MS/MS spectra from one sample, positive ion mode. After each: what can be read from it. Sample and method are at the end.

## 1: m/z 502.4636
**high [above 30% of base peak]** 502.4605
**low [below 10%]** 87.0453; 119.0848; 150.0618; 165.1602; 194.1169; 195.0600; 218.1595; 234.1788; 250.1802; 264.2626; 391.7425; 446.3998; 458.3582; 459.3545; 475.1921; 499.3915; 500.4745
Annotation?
Precursor loses C4H8 to 446.3998. Fragments with one fitting formula: 119.0848 C9H11+. Formula: undetermined. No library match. Retention time: 9.5 min.

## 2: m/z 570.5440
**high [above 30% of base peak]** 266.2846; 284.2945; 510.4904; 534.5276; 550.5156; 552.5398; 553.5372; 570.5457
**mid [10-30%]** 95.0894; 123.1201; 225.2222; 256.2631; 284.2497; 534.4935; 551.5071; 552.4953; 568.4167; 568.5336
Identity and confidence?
C35H72NO4+; most likely C35H71NO4 as [M+H]+. No structure assigned. Retention time: 9.6 min.

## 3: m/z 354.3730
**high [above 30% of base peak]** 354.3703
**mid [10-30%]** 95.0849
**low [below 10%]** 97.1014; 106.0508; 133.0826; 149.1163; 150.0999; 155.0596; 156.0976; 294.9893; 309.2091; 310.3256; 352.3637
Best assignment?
Ion formula probably C23H48NO+. A better scan would help confirm this. Retention time: 9.5 min.

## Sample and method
Species: Homo sapiens
Mass spectrometer: maXis impact HD
Run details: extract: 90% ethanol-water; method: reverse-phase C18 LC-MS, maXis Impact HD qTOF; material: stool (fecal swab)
Project: American Gut Phase 1 - Metabolomics
Repository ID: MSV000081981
